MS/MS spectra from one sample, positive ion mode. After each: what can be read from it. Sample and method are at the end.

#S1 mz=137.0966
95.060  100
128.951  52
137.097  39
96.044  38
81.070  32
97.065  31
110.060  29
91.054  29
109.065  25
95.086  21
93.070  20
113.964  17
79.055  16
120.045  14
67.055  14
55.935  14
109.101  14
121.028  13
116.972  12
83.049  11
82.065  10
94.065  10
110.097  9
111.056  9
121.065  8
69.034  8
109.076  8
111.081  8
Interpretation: Ion formula probably C9H13O+. It comes off at 1.0 min.

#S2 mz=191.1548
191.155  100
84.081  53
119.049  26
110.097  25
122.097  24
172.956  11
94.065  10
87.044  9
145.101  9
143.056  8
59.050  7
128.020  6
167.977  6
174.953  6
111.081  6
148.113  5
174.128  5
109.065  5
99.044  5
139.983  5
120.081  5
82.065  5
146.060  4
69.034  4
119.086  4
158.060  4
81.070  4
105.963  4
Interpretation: C12H19N2+; most likely C12H18N2 as [M+H]+. No structure assigned. Estimated probability 0.79. It comes off at 0.8 min.
Peak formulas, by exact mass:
- 191.155 precursor
- 174.128 C12H16N+ loss of NH3
- 148.113 C10H14N+ loss of C2H5N
- 145.101 C11H13+ loss of CH6N2
- 122.097 C8H12N+ loss of C4H7N
- 120.081 C8H10N+ loss of C4H9N
- 119.086 C9H11+ loss of C3H8N2
- 110.097 C7H12N+ loss of C5H7N
- 94.065 C6H8N+ loss of C6H11N
- 84.081 C5H10N+ loss of C7H9N
- 82.065 C5H8N+ loss of C7H11N
- 81.070 C6H9+ loss of C6H10N2

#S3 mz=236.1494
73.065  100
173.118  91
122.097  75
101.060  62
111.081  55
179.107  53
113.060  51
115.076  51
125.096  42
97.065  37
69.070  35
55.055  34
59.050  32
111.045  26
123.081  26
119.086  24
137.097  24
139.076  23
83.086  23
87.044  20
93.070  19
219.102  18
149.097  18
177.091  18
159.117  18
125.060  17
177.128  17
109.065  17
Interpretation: Ion formula probably C10H22NO5+. Estimated probability 0.60. It comes off at 2.5 min.
Peak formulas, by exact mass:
- 173.118 C9H17O3+ loss of CH5NO2
- 139.076 C8H11O2+ loss of C2H11NO3
- 137.097 C9H13O+ loss of CH9NO4
- 125.096 C8H13O+ loss of C2H9NO4
- 125.060 C7H9O2+ loss of C3H13NO3
- 122.097 C8H12N+ loss of C2H10O5
- 119.086 C9H11+ loss of CH11NO5
- 115.076 C6H11O2+ loss of C4H11NO3
- 113.060 C6H9O2+ loss of C4H13NO3
- 111.081 C7H11O+ loss of C3H11NO4
- 111.045 C6H7O2+ loss of C4H15NO3
- 109.065 C7H9O+ loss of C3H13NO4
- 101.060 C5H9O2+ loss of C5H13NO3
- 97.065 C6H9O+ loss of C4H13NO4
- 93.070 C7H9+ loss of C3H13NO5
- 87.044 C4H7O2+ loss of C6H15NO3
- 83.086 C6H11+ loss of C4H11NO5
- 73.065 C4H9O+ loss of C6H13NO4
- 69.070 C5H9+ loss of C5H13NO5
- 59.050 C3H7O+ loss of C7H15NO4
- 55.055 C4H7+ loss of C6H15NO5

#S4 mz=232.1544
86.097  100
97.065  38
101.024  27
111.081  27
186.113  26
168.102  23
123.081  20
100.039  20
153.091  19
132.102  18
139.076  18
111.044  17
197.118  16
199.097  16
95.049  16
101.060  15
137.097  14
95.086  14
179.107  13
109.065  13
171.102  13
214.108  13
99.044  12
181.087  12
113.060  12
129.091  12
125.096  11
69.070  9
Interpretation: Ion formula probably C11H22NO4+. Estimated probability 0.84. It comes off at 2.4 min.
Peak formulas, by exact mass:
- 197.118 C11H17O3+ loss of H2O + NH3
- 186.113 C9H16NO3+ loss of C2H6O
- 179.107 C11H15O2+ loss of 2 H2O + NH3
- 171.102 C9H15O3+ loss of C2H7NO
- 168.102 C9H14NO2+ loss of C2H8O2
- 153.091 C9H13O2+ loss of C2H9NO2
- 139.076 C8H11O2+ loss of C3H11NO2
- 137.097 C9H13O+ loss of C2H9NO3
- 132.102 C6H14NO2+ loss of C5H8O2
- 129.091 C7H13O2+ loss of C4H9NO2
- 125.096 C8H13O+ loss of C3H9NO3
- 113.060 C6H9O2+ loss of C5H13NO2
- 111.081 C7H11O+ loss of C4H11NO3
- 111.044 C6H7O2+ loss of C5H15NO2
- 109.065 C7H9O+ loss of C4H13NO3
- 101.060 C5H9O2+ loss of C6H13NO2
- 101.024 C4H5O3+ loss of C7H17NO
- 100.039 C4H6NO2+ loss of C7H16O2
- 99.044 C5H7O2+ loss of C6H15NO2
- 97.065 C6H9O+ loss of C5H13NO3
- 95.086 C7H11+ loss of C4H11NO4
- 95.049 C6H7O+ loss of C5H15NO3
- 86.097 C5H12N+ loss of C6H10O4
- 69.070 C5H9+ loss of C6H13NO4

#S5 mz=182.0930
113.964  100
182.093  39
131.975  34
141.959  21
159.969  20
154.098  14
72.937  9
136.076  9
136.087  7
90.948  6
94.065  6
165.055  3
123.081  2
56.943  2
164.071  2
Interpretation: Ion formula probably C8H12N3O2+. The call may need more than this one scan. Some main peaks are unassigned, so the spectrum may be mixed. It comes off at 0.5 min.

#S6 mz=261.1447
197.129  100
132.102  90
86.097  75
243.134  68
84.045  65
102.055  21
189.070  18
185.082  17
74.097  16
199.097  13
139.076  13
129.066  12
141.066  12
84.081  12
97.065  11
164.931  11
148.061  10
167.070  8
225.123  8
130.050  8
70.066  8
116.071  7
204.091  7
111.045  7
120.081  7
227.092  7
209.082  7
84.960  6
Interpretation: [M+H]+ of C11H20N2O5; a weak lead is Glu-Leu, CC(C)CC(NC(=O)C(N)CCC(=O)O)C(=O)O or something close to it. Estimated probability 0.52. It comes off at 0.7 min.
Possible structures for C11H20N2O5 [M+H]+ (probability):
- 52% Glu-Leu, CC(C)CC(NC(=O)C(N)CCC(=O)O)C(=O)O
- 6% glutamylisoleucine, CCC(C)C(NC(=O)C(N)CCC(=O)O)C(=O)O
- 42% something else
Peak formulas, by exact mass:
- 243.134 C11H19N2O4+ loss of H2O
- 225.123 C11H17N2O3+ loss of 2 H2O
- 199.097 C10H15O4+ loss of CH6N2O
- 197.129 C10H17N2O2+ loss of CH2O2 + H2O
- 185.082 C9H13O4+ loss of C2H8N2O
- 167.070 C9H11O3+ loss of C2H10N2O2
- 148.061 C5H10NO4+ loss of C6H11NO
- 141.066 C6H9N2O2+ loss of C5H12O3
- 139.076 C8H11O2+ loss of C3H10N2O3
- 132.102 C6H14NO2+ loss of C5H7NO3
- 130.050 C5H8NO3+ loss of C6H13NO2
- 129.066 C5H9N2O2+ loss of C6H12O3
- 120.081 C8H10N+ loss of C3H11NO5
- 116.071 C5H10NO2+ loss of C6H11NO3
- 111.045 C6H7O2+ loss of C5H14N2O3
- 102.055 C4H8NO2+ loss of C7H13NO3
- 97.065 C6H9O+ loss of C5H12N2O4
- 86.097 C5H12N+ loss of C6H9NO5
- 84.081 C5H10N+ loss of C6H11NO5
- 84.045 C4H6NO+ loss of C7H15NO4
- 74.097 C4H12N+ loss of C7H9NO5
- 70.066 C4H8N+ loss of C7H13NO5

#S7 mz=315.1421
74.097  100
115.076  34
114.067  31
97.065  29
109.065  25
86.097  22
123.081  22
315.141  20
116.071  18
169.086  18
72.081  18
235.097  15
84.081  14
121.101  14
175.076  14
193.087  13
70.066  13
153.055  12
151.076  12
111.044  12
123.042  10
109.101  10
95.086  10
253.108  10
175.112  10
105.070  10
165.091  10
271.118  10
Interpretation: Small ions: 116.071 C5H10NO2+, 115.076 C6H11O2+, 111.044 C6H7O2+, 109.101 C8H13+, 109.065 C7H9O+, 105.070 C8H9+, 97.065 C6H9O+, 95.086 C7H11+, 86.097 C5H12N+, 84.081 C5H10N+, 74.097 C4H12N+, 72.081 C4H10N+, 70.066 C4H8N+. Commonly read as 86.097 (leucine or isoleucine immonium), though other structures fit. It comes off at 2.4 min.

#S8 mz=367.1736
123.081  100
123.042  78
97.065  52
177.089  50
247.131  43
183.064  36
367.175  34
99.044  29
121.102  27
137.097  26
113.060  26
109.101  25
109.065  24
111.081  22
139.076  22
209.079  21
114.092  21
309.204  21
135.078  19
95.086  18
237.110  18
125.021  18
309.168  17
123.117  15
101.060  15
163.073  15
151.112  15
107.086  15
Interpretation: Ion formula probably C17H28NaO7+. Estimated probability 0.72. It comes off at 4.1 min.
Peak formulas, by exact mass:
- 367.175 precursor
- 309.168 C15H26NaO5+ loss of C2H2O2
- 247.131 C13H20NaO3+ loss of C4H8O4
- 237.110 C11H18NaO4+ loss of C6H10O3
- 209.079 C9H14NaO4+ loss of C8H14O3
- 183.064 C7H12NaO4+ loss of C10H16O3
- 177.089 C9H14NaO2+ loss of C8H14O5
- 163.073 C8H12NaO2+
- 151.112 C10H15O+
- 139.076 C8H11O2+
- 137.097 C9H13O+
- 135.078 C7H12NaO+
- 125.021 C4H6NaO3+
- 123.117 C9H15+
- 123.042 C5H8NaO2+
- 113.060 C6H9O2+
- 111.081 C7H11O+
- 109.101 C8H13+
- 109.065 C7H9O+
- 107.086 C8H11+
- 101.060 C5H9O2+
- 99.044 C5H7O2+
- 97.065 C6H9O+
- 95.086 C7H11+

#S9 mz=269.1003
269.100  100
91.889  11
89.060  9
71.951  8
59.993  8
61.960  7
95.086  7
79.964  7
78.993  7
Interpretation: Ion formula probably C11H18NaO6+. A better scan would help confirm this. It comes off at 1.7 min.

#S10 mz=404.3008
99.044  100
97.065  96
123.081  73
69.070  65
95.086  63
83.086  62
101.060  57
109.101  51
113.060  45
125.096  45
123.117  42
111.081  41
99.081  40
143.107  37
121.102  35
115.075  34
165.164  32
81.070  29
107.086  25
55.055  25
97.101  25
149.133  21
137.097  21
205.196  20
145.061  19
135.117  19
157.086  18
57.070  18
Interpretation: C21H42NO6+; most likely C21H38O6 as [M+NH4]+. No structure assigned. Estimated probability 0.89. It comes off at 4.9 min.
Peak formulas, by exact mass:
- 205.196 C15H25+ loss of C6H17NO6
- 165.164 C12H21+
- 157.086 C8H13O3+
- 149.133 C11H17+
- 143.107 C8H15O2+
- 137.097 C9H13O+
- 135.117 C10H15+
- 125.096 C8H13O+
- 123.117 C9H15+
- 115.075 C6H11O2+
- 113.060 C6H9O2+
- 111.081 C7H11O+
- 109.101 C8H13+
- 107.086 C8H11+
- 101.060 C5H9O2+
- 99.081 C6H11O+
- 99.044 C5H7O2+
- 97.101 C7H13+
- 97.065 C6H9O+
- 95.086 C7H11+
- 83.086 C6H11+
- 81.070 C6H9+
- 69.070 C5H9+
- 57.070 C4H9+
- 55.055 C4H7+

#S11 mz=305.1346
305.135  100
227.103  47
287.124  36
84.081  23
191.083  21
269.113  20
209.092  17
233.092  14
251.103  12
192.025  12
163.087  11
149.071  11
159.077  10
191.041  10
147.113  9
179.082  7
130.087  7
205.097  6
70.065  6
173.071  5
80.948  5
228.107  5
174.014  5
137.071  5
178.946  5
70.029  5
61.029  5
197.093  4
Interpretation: [M+H]+ of C12H20N2O7; a weak lead is OCC(O)C(O)Cc1cncc(C(O)C(O)C(O)CO)n1 or something close to it. Estimated probability 0.50. It comes off at 0.3 min.
Possible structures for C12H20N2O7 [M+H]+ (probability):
- 9% OCC(O)C(O)Cc1cncc(C(O)C(O)C(O)CO)n1
- 5% Deoxyfructosazine, OCC(O)C(O)Cc1cnc(C(O)C(O)C(O)CO)cn1
- 86% something else
Peak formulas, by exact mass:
- 305.135 precursor
- 287.124 C12H19N2O6+ loss of H2O
- 269.113 C12H17N2O5+ loss of 2 H2O
- 251.103 C12H15N2O4+ loss of 3 H2O
- 233.092 C12H13N2O3+ loss of H8O4
- 227.103 C10H15N2O4+ loss of C2H6O3
- 209.092 C10H13N2O3+ loss of C2H8O4
- 205.097 C11H13N2O2+ loss of CH8O5
- 197.093 C9H13N2O3+ loss of C3H8O4
- 179.082 C9H11N2O2+ loss of C3H10O5
- 173.071 C10H9N2O+ loss of C2H12O6
- 163.087 C9H11N2O+ loss of C3H10O6
- 159.077 C6H11N2O3+ loss of C6H10O4
- 149.071 C8H9N2O+ loss of C4H12O6
- 147.113 C6H15N2O2+ loss of C6H6O5
- 137.071 C7H9N2O+ loss of C5H12O6
- 130.087 C6H12NO2+ loss of C6H9NO5
- 84.081 C5H10N+
- 70.065 C4H8N+
- 70.029 C3H4NO+
- 61.029 C2H5O2+

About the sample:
Organism or sample type: Mus musculus
Mass spectrometer: Q Exactive
Preparation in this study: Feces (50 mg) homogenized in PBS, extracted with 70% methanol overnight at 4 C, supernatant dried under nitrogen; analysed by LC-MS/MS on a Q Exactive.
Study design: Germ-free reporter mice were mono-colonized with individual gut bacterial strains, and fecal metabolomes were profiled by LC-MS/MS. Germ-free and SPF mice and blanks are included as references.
Sample metadata: treatment: mono-colonized with Paraprevotella clara; material: feces
Title: Mono-Colonized GF Reporter Mice
MassIVE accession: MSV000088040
